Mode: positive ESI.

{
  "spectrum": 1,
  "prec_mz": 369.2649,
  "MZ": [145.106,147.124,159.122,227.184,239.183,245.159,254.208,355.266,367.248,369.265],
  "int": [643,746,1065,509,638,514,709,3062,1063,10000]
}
Tentative composition C21H37O5+. Another ion of the same compound would help confirm this. tR 5.5 min.

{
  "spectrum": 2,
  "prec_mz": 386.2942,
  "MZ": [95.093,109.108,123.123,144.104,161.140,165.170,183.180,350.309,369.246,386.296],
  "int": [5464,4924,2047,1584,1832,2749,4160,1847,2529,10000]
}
The ion is C21H40NO5+. A better scan would help confirm this. tR 5.5 min.

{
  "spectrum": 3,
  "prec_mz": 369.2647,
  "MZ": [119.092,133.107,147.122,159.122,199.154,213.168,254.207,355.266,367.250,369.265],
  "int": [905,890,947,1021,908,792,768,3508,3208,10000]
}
The ion is C21H37O5+. Another ion of the same compound would help confirm this. tR 5.5 min.

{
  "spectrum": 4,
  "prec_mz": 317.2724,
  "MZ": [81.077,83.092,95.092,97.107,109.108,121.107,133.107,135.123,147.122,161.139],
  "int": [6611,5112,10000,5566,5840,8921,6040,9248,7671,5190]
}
Likely formula C18H36O4 ([M+H]+, ion C18H37O4+). Some main peaks are unassigned, so the spectrum may be mixed. tR 5.6 min.

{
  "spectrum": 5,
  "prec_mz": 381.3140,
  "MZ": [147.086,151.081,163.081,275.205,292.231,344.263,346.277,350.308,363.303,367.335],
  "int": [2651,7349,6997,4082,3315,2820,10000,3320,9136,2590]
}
Tentative composition C22H41N2O3+. Some main peaks are unassigned, so the spectrum may be mixed. tR 5.4 min.

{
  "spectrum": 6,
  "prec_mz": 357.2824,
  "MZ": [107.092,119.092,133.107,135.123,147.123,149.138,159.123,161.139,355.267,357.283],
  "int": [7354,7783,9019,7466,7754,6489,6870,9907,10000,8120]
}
Tentative composition C24H37O2+. Some main peaks are unassigned, so the spectrum may be mixed. tR 5.5 min.

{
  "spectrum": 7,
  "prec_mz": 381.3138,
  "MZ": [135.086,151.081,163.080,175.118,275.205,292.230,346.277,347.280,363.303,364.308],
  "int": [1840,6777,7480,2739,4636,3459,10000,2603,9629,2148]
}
Tentative composition C22H41N2O3+. A better scan would help confirm this. Some main peaks are unassigned, so the spectrum may be mixed. tR 5.3 min.

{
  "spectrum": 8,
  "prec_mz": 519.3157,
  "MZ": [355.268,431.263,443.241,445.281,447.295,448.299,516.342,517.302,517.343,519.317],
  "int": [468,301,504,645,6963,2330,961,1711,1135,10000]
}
Tentative composition C24H48NaO10+. A better scan would help confirm this. tR 5.3 min.
Possible structures for C24H48O10 [M+Na]+ (probability): CC(O)COC(C)COC(C)COC(C)COC(C)COC(C)COC(C)COCCC(=O)O: 0.12; not listed: 0.88

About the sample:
Organism: Mus musculus
Mass spectrometer: impact
Run details: latitude and longitude as deposited: 32.84 N, 117.26 W; extract: 50% methanol; infection phase: post; method: LC-MS C18 positive ESI, maXis Impact; treatment: Trypanosoma cruzi infection (CL+Luc); material: feces; time: day 17 post-infection; health: Chagas disease (infected)
Accession: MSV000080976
